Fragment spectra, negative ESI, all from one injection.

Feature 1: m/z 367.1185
strong (>30%): 309.0404 [C17H9O6- (loss of C4H10)] 352.0950 [C20H16O6-•] 367.1184 [C21H19O6- (precursor)]
medium (5-30%): 188.0109 201.0188 297.0403 [C16H9O6- (loss of C5H10)] 310.0436
weak (<5%): 175.0028 200.0111 253.0501 265.0509 281.0463 351.0861 353.0991
Interpretation: Tentatively Icaritin, COc1ccc(-c2oc3c(CC=C(C)C)c(O)cc(O)c3c(=O)c2O)cc1 or a related isomer (C21H20O6, [M-H]-). Collision energy 27.5.

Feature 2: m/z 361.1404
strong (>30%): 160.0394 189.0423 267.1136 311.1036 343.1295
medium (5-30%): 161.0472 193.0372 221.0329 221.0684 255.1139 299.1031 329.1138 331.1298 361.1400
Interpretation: Losses from the precursor: H2O to 343.1295, CH2O to 331.1298, CH4O to 329.1138. Collision energy 27.5.

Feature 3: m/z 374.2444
strong (>30%): 374.2445 [C21H32N3O3- (precursor)]
medium (5-30%): 59.0125 174.9916 217.0022 232.1086 [C12H14N3O2- (loss of C9H18O)]
weak (<5%): 96.9591 101.0595 189.1032 [C11H13N2O- (loss of C10H19NO2)] 201.0243 232.0856 289.1800 290.1876 [C16H24N3O2- (loss of C5H8O)] 316.1661 [C17H22N3O3- (loss of C4H10)] 358.2131 [C20H28N3O3- (loss of CH4)]
Interpretation: C21H32N3O3-; most likely C21H33N3O3 as [M-H]-. No structure assigned. Collision energy 27.5.
Possible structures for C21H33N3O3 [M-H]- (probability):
CC(C)(C)C(=O)Nc1cc(NC(=O)C(C)(C)C)cc(NC(=O)C(C)(C)C)c1, p=47%
CC(C)(C)C(=O)Nc1ccc(NC(=O)C(C)(C)C)c(NC(=O)C(C)(C)C)c1, p=4%
N-[3,5-bis(2-methylbutanoylamino)phenyl]-2-methylbutanamide, CCC(C)C(=O)Nc1cc(NC(=O)C(C)CC)cc(NC(=O)C(C)CC)c1, p=4%
not listed, p=45%

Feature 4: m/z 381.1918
strong (>30%): 337.2021 [C19H29O5- (loss of CO2)] 381.1919 [C20H29O7- (precursor)]
medium (5-30%): 59.0125 127.0027
weak (<5%): 69.0331 70.0822 71.0125 85.0282 99.0076 111.0079 [C5H3O3-] 137.0963 173.0448 [C7H9O5-] 191.0554 [C7H11O6- (loss of C13H18O)] 338.2062
Interpretation: C20H29O7-; most likely C20H30O7 as [M-H]-. No structure assigned. Collision energy 27.5.

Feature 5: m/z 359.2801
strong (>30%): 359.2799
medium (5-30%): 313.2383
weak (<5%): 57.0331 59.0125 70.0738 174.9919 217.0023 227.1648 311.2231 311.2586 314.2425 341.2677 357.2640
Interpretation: Losses from the precursor: C2H6O to 313.2383. Formula candidates: C20H39O5- 0.92. The first would be C20H40O5 as [M-H]-. Under C20H39O5-: fragments: 313.2383 C18H33O4-, 311.2586 C19H35O3-, 311.2231 C18H31O4-, 227.1648 C13H23O3-. Collision energy 27.5.

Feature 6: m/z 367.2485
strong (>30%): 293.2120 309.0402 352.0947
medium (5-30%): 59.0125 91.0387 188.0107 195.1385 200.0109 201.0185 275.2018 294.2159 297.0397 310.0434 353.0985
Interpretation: Ion formula probably C21H35O5-. Collision energy 27.5.

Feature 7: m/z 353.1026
strong (>30%): 353.1027 [C20H17O6- (precursor)]
medium (5-30%): 191.0552 297.0399 [C16H9O6- (loss of C4H8)] 298.0477 [C16H10O6-•] 309.0400 [C17H9O6- (loss of C3H8)] 330.0378
weak (<5%): 59.0124 135.0441 148.0158 149.0234 179.0342 [C9H7O4- (loss of C11H10O2)] 253.0503 [C15H9O4- (loss of C5H8O2)] 269.0451 [C15H9O5- (loss of C5H8O)] 270.0533 [C15H10O5-•]
Interpretation: Composition C20H17O6-; not identified further. Collision energy 27.5.

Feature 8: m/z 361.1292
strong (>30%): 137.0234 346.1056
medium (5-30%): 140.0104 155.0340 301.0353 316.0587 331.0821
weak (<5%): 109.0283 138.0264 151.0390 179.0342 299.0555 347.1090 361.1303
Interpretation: C19H21O7-; most likely C19H22O7 as [M-H]-. No structure assigned. Collision energy 27.5.

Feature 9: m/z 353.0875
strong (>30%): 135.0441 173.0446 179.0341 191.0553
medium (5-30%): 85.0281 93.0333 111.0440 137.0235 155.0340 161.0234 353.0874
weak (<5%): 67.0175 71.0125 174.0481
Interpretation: Ion formula probably C16H17O9-. The call may need more than this one scan. Collision energy 27.5.

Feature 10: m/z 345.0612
strong (>30%): 315.0144 330.0377 [C16H10O8-•] 345.0610 [C17H13O8- (precursor)]
medium (5-30%): 109.9997 111.0076 136.9868 139.0026 149.0235 215.0342 [C12H7O4- (loss of C5H6O4)] 243.0294 [C13H7O5- (loss of C4H6O3)] 271.0241 287.0196 297.0037 312.0273
Interpretation: Tentatively Axillarin, COc1c(O)cc2oc(-c3ccc(O)c(O)c3)c(OC)c(=O)c2c1O or a related isomer (C17H14O8, [M-H]-). Collision energy 27.5.

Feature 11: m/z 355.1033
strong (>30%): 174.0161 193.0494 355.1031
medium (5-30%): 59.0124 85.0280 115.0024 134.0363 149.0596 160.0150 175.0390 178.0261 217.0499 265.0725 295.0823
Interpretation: Ion formula probably C16H19O9-. The call may need more than this one scan. Collision energy 27.5.

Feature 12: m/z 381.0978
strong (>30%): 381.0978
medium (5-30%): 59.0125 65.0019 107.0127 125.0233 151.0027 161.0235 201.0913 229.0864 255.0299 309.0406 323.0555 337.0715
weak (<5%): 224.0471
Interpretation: C21H17O7-; most likely C21H18O7 as [M-H]-. No structure assigned. Collision energy 27.5.

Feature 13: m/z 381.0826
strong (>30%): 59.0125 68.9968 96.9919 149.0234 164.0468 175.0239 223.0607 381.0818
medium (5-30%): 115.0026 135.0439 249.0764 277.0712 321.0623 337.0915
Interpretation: Composition C17H17O10-; not identified further. Collision energy 27.5.

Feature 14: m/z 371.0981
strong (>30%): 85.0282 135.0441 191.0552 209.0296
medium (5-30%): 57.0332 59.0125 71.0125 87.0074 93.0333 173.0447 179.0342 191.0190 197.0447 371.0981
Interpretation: C16H19O10-; most likely C16H20O10 as [M-H]-. No structure assigned. Collision energy 27.5.

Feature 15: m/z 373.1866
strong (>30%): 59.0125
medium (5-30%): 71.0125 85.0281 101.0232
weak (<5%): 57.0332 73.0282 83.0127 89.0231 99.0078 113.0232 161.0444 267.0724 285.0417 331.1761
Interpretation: Ion formula probably C18H29O8-. The call may need more than this one scan. Collision energy 27.5.

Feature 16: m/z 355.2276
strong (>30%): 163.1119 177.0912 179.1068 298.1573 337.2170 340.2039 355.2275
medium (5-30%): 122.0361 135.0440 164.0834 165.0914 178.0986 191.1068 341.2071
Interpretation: Losses from the precursor: H2O to 337.2170. Low-mass fragments fit 122.0361 C5H4N3O-. Collision energy 27.5.

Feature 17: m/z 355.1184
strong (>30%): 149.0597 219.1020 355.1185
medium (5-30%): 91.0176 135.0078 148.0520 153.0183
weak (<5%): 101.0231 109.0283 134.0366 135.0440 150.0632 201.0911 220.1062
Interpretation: C20H19O6-; most likely C20H20O6 as [M-H]-. No structure assigned. Collision energy 27.5.

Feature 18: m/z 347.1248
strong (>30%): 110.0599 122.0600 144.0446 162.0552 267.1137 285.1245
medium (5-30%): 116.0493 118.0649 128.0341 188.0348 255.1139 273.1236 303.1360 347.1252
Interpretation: Losses from the precursor: CO2 to 303.1360, C2H2O3 to 273.1236, C8H13NO5 to 144.0446. Collision energy 27.5.

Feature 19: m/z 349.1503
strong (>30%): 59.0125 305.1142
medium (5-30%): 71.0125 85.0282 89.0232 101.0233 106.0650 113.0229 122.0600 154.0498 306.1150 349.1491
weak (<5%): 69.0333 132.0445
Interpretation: Ion formula probably C15H25O9-. Collision energy 27.5.

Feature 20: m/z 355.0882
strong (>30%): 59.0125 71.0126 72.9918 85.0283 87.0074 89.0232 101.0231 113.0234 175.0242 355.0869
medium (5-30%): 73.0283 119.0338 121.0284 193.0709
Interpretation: Losses from the precursor: C6H12O6 to 175.0242. Collision energy 27.5.

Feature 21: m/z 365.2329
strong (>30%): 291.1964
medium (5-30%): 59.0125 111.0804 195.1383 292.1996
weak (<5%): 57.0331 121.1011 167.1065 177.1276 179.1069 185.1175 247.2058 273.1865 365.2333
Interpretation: Formula candidates: C21H33O5- 0.53. The first would be C21H34O5 as [M-H]-. Under C21H33O5-: assigned ions: 291.1964 C18H27O3-, 195.1383 C12H19O2-. Collision energy 27.5.

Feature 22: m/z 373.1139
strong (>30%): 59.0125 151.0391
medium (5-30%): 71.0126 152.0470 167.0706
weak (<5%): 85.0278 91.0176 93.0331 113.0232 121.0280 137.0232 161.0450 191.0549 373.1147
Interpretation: Ion formula probably C16H21O10-. The call may need more than this one scan. Collision energy 27.5.

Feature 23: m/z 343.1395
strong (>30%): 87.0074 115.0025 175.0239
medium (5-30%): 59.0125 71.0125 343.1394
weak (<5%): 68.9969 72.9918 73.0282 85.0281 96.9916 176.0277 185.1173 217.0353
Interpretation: C16H23O8-; most likely C16H24O8 as [M-H]-. No structure assigned. Collision energy 27.5.

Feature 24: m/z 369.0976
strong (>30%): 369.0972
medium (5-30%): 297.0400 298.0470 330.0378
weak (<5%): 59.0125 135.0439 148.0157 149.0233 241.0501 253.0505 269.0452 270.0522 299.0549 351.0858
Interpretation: C20H17O7-; most likely C20H18O7 as [M-H]-. No structure assigned. Collision energy 27.5.

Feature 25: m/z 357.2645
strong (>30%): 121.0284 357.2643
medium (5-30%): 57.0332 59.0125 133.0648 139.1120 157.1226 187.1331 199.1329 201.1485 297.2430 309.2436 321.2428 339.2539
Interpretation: Ion formula probably C20H37O5-. Collision energy 27.5.

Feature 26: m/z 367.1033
strong (>30%): 191.0555 [C7H11O6- (loss of C10H8O3)]
medium (5-30%): 59.0125 71.0125 85.0282 93.0333 113.0233 152.0834 153.0912 [C9H13O2-] 205.1228 [C13H17O2- (loss of C4H2O7)]
weak (<5%): 87.0074 95.0127 134.0363 173.0448 192.0589
Interpretation: Ion formula probably C17H19O9-. The call may need more than this one scan. Collision energy 27.5.
Possible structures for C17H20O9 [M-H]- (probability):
3-O-Feruloylquinic acid, COc1cc(C=CC(=O)OC2CC(O)(C(=O)O)CC(O)C2O)ccc1O, p=24%
4-Feruloylquinic acid, COc1cc(C=CC(=O)OC2C(O)CC(O)(C(=O)O)CC2O)ccc1O, p=16%
COc1ccc(C=CC(=O)OC2C(O)CC(O)(C(=O)O)CC2O)cc1O, p=8%
COc1ccc(C=CC(=O)OC2CC(O)(C(=O)O)CC(O)C2O)cc1O, p=6%
Methyl chlorogenate, COC(=O)C1(O)CC(O)C(O)C(OC(=O)C=Cc2ccc(O)c(O)c2)C1, p=5%
not listed, p=41%

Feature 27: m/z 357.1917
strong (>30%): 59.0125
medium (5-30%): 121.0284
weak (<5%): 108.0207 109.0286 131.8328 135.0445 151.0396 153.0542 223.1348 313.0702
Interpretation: Ion formula probably C18H29O7-. The call may need more than this one scan. Collision energy 27.5.

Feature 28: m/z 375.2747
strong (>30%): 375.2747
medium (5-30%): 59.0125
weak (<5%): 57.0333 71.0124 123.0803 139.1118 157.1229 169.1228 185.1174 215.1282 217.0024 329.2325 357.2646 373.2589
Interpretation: Losses from the precursor: H2O to 357.2646, C2H6O to 329.2325. Collision energy 27.5.

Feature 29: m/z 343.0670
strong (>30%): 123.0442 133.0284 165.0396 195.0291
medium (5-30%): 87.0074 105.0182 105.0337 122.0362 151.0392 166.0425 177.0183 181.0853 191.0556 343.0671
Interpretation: Ion formula probably C14H15O10-. Collision energy 27.5.

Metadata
Study organism: Wisteria sinensis
Mass spectrometer: Q Exactive
Study: Reference metabolome of Wisteria sinensis, several tissues, redundant spectra removed
